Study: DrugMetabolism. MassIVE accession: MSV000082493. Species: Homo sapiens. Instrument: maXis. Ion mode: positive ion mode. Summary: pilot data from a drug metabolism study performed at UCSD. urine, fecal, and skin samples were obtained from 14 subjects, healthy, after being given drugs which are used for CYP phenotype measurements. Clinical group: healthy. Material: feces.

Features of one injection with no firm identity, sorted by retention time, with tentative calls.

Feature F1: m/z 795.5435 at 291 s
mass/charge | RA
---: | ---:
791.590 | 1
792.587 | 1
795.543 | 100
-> Best ion formula, uncertain: C39H80NaO14+. This ion alone may not settle the call.

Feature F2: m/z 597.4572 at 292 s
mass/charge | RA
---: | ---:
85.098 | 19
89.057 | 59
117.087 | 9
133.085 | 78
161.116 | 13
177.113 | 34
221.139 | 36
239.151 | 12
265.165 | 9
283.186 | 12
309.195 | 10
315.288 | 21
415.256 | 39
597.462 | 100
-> Likely formula C31H64O10 ([M+H]+, ion C31H65O10+). Class: Organooxygen compounds.
Chance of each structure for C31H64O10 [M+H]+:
- CCCCCCCCCCCCCOCCOCCOCCOCCOCCOCCOCCOCCOCCO, p=0.35
- CCCCCCCCCCC(C)COCCOCCOCCOCCOCCOCCOCCOCCOCCO, p=0.04
- CC(C)CCCCCCCCCCOCCOCCOCCOCCOCCOCCOCCOCCOCCO, p=0.04
- CCCCCCCC(CCCCC)OCCOCCOCCOCCOCCOCCOCCOCCOCCO, p=0.03
- other, p=0.54
Fragment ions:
- 133.085 = C6H13O3+
- 161.116 = C8H17O3+
- 177.113 = C8H17O4+
- 221.139 = C10H21O5+
- 265.165 = C12H25O6+
- 315.288 = C19H39O3+
- 415.256 = C18H39O10+
- 597.462 = C31H65O10+ (precursor)

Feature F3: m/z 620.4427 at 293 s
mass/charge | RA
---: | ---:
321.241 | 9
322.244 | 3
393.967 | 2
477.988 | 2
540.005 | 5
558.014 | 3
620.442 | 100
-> Best ion formula, uncertain: C32H62NO10+. The call may need more than this one scan.

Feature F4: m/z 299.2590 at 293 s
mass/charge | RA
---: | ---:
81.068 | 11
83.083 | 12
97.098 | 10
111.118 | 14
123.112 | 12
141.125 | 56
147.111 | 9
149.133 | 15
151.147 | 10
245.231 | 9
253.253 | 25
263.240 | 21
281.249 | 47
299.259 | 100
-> Likely formula C18H34O3 ([M+H]+, ion C18H35O3+).
Chance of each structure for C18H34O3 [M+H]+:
- 10-Oxooctadecanoic acid, CCCCCCCCC(=O)CCCCCCCCC(=O)O, p=0.13
- FA 18:1+1O, CCCCCCCCC1OC1CCCCCCCC(=O)O, p=0.05
- other, p=0.82
Fragment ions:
- 81.068 = C6H9+
- 111.118 = C8H15+
- 141.125 = C9H17O+
- 149.133 = C11H17+
- 151.147 = C11H19+
- 253.253 = C17H33O+ loss of CH2O2
- 281.249 = C18H33O2+ loss of H2O
- 299.259 = C18H35O3+ (precursor)

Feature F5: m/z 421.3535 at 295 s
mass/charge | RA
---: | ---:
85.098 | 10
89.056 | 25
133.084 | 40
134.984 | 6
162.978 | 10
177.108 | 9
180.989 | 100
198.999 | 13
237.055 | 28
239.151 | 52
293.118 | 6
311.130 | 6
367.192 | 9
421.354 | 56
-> The ion is C23H49O6+. This scan alone may not settle the call. Much of the strong signal is not assigned to this ion.

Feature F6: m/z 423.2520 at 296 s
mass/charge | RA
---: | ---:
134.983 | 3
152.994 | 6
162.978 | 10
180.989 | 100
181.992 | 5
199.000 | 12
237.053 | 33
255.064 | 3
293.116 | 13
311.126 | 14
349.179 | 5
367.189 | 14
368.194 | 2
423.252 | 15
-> Likely dibutyl 2-dibutoxyphosphorylbutanedioate, CCCCOC(=O)CC(C(=O)OCCCC)P(=O)(OCCCC)OCCCC (C20H39O7P, [M+H]+).
Chance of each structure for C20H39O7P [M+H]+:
- dibutyl 2-dibutoxyphosphorylbutanedioate, CCCCOC(=O)CC(C(=O)OCCCC)P(=O)(OCCCC)OCCCC, p=0.76
- other, p=0.24
Fragment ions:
- 152.994 = C3H6O5P+
- 162.978 = C4H4O5P+
- 180.989 = C4H6O6P+
- 237.053 = C8H14O6P+
- 293.116 = C12H22O6P+
- 311.126 = C12H24O7P+
- 349.179 = C16H30O6P+ loss of C4H10O
- 367.189 = C16H32O7P+ loss of C4H8
- 423.252 = C20H40O7P+ (precursor)

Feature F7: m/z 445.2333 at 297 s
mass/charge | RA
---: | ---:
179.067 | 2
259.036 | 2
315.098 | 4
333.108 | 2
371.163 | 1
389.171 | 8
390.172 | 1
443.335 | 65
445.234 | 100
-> Best ion formula, uncertain: C20H39NaO7P+.

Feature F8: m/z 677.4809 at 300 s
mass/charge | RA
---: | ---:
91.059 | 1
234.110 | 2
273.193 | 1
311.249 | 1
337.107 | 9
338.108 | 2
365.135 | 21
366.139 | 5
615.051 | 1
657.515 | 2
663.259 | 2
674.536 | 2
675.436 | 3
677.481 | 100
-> The ion is C34H70NaO11+. This ion alone may not settle the call.
